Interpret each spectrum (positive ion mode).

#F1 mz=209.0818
• 69.0706, 5
• 117.0703, 16
• 127.0530, 7 [C10H7+ (CH6O4 lost)]
• 127.1228, 4
• 131.0494, 16
• 135.0439, 6 [C8H7O2+ (C3H6O2 lost)]
• 145.0632, 6 [C10H9O+ (CH2O2 + H2O lost)]
• 147.0440, 6 [C9H7O2+ (C2H6O2 lost)]
• 148.0505, 5
• 151.1117, 3
• 160.0515, 19 [C10H8O2+•]
• 163.0733, 4
• 173.0589, 10 [C11H9O2+ (2 H2O lost)]
• 174.0688, 6
• 176.0461, 54 [C10H8O3+•]
• 178.0508, 2
• 191.0323, 14
• 191.0697, 100 [C11H11O3+ (H2O lost)]
• 192.0351, 8
• 209.0832, 17
Annotation: Ion C11H13O4+, likely [M+H]+ of C11H12O4; structure open. Confidence 0.80. Eluted at 4.0 min.

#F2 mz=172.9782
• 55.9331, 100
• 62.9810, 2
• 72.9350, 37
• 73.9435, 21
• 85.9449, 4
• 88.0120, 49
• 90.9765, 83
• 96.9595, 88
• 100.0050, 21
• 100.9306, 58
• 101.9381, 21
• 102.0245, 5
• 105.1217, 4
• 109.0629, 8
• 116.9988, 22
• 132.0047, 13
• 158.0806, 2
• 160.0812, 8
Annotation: Reads as inorganic or metal-containing ion. Confidence 0.80. Eluted at 4.0 min.

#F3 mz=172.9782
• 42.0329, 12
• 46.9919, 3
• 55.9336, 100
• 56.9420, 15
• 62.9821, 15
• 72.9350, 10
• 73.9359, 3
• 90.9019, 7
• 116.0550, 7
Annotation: Reads as inorganic or metal-containing ion. Confidence 0.80. Eluted at 4.0 min.

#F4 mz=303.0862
• 43.0170, 45 [C2H3O+]
• 71.0489, 25 [C4H7O+]
• 79.0528, 24 [C6H7+]
• 84.0427, 20
• 85.0275, 23 [C4H5O2+]
• 103.0547, 34
• 111.0425, 16 [C6H7O2+ (C8H9NaO4 lost)]
• 115.0516, 33
• 117.0695, 33 [C9H9+ (C5H7NaO6 lost)]
• 125.0600, 34
• 131.0486, 33 [C9H7O+ (C5H9NaO5 lost)]
• 135.0801, 17 [C9H11O+ (C5H5NaO5 lost)]
• 145.0632, 71 [C10H9O+ (C4H7NaO5 lost)]
• 149.0591, 100 [C9H9O2+ (C5H7NaO4 lost)]
• 173.0592, 16 [C11H9O2+ (C3H7NaO4 lost)]
• 173.0956, 19 [C12H13O+ (C2H3NaO5 lost)]
• 174.0290, 24 [C10H6O3+•]
• 177.0518, 28 [C8H10NaO3+ (C6H6O3 lost)]
• 201.0514, 20 [C10H10NaO3+ (C4H6O3 lost)]
• 215.0688, 20 [C13H11O3+ (CH5NaO3 lost)]
• 219.0649, 28 [C12H11O4+ (C2H5NaO2 lost)]
• 247.0966, 17
Annotation: Best ion formula, uncertain: C14H16NaO6+. Confidence 0.58. Eluted at 4.0 min.

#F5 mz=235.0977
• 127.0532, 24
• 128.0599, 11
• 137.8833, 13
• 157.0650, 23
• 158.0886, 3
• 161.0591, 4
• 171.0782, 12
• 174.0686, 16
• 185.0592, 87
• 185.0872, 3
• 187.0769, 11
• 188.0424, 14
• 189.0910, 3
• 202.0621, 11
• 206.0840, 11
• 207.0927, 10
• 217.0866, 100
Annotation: The ion is C13H15O4+. This scan alone may not settle the call. Eluted at 3.9 min.

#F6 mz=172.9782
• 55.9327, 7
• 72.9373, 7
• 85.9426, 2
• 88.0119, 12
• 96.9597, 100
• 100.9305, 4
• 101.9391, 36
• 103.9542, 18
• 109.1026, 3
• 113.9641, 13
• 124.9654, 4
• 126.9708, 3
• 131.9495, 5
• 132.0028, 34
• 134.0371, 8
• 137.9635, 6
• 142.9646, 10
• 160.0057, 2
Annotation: Reads as inorganic or metal-containing ion. Confidence 0.80. Eluted at 4.0 min.

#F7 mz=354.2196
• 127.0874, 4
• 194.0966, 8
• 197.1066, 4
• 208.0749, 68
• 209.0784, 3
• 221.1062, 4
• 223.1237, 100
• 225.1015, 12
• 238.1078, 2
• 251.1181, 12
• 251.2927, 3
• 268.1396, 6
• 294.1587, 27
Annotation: The ion is C21H28N3O2+. This scan alone may not settle the call. Eluted at 3.9 min.

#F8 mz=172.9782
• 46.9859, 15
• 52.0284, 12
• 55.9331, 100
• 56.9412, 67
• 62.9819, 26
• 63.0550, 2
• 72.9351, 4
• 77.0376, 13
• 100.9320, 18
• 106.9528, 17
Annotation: Reads as inorganic or metal-containing ion. Confidence 0.80. Eluted at 4.0 min.

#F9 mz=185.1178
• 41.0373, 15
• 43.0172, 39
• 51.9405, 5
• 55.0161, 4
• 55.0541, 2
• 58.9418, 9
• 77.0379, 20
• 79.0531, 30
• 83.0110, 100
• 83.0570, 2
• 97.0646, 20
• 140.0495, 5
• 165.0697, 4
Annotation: Best ion formula, uncertain: C10H17O3+. Eluted at 4.1 min.

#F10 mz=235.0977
• 55.9344, 9
• 86.9977, 8
• 103.0580, 3
• 107.0474, 24 [C7H7O+ (C6H8O3 lost)]
• 115.0516, 10
• 127.0532, 29 [C10H7+ (C3H8O4 lost)]
• 128.0600, 100
• 131.0462, 12
• 141.0699, 5 [C11H9+ (C2H6O4 lost)]
• 142.0404, 13 [C10H6O+•]
• 145.0632, 14 [C10H9O+ (C3H6O3 lost)]
• 157.0631, 64 [C11H9O+ (C2H6O3 lost)]
• 157.0914, 3
Annotation: The ion is C13H15O4+. Confidence 0.95. Eluted at 3.9 min.

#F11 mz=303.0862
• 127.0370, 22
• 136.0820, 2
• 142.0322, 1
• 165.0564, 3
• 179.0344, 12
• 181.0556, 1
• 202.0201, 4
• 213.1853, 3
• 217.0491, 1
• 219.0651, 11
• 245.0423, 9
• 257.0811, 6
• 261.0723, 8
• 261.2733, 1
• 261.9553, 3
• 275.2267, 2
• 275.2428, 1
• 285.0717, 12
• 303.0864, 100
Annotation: Mass differences fit H2O to 285.0717, C2H2O to 261.0723. Eluted at 4.0 min.

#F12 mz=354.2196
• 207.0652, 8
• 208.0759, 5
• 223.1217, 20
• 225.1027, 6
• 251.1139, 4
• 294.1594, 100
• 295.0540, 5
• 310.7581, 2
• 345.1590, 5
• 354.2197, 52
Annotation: Ranked ion formulas (unconfirmed): C21H28N3O2+ 0.11. Eluted at 3.9 min.

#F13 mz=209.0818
• 79.0529, 80 [C6H7+ (C5H6O4 lost)]
• 91.0554, 12
• 97.9965, 15
• 103.0522, 21
• 104.0612, 53 [C8H8+•]
• 105.0684, 55 [C8H9+ (C3H4O4 lost)]
• 114.0449, 43 [C9H6+•]
• 115.0547, 34
• 119.0459, 9
• 131.0471, 100
• 145.0617, 9
• 147.0419, 21
• 148.0505, 22 [C9H8O2+•]
• 157.0265, 12
• 158.0361, 38 [C10H6O2+•]
• 160.0507, 28 [C10H8O2+•]
• 176.0457, 10
Annotation: The ion is C11H13O4+. Confidence 0.97. Eluted at 4.1 min.

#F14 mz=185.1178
• 41.0380, 10 [C3H5+ (C7H12O3 lost)]
• 69.0698, 7 [C5H9+ (C5H8O3 lost)]
• 79.0534, 17 [C6H7+ (C4H10O3 lost)]
• 81.0662, 12
• 83.0129, 18 [C4H3O2+ (C6H14O lost)]
• 97.0644, 18 [C6H9O+ (C4H8O2 lost)]
• 99.9670, 17
• 102.8917, 17
• 119.0843, 7 [C9H11+ (CH6O3 lost)]
• 121.0981, 41
• 125.0258, 6
• 125.0585, 66 [C7H9O2+ (C3H8O lost)]
• 143.0701, 100 [C7H11O3+ (C3H6 lost)]
• 143.9957, 23
• 144.1780, 8
Annotation: Ion C10H17O3+, likely [M+H]+ of C10H16O3; structure open. Confidence 0.86. Eluted at 4.0 min.

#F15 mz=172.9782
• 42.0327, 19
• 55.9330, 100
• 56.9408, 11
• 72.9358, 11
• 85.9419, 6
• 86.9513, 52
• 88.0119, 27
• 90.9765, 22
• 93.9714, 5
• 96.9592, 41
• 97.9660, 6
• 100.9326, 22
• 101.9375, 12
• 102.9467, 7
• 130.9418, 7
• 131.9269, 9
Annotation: Reads as inorganic or metal-containing ion. Confidence 0.80. Eluted at 4.0 min.

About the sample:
Organism: Aspergillus parvulus
MS platform: 6545 Q-TOF LC/MS
Setting: agar plate screening
Medium: malt extract autolysate agar
Strain: IBT 22039
Title: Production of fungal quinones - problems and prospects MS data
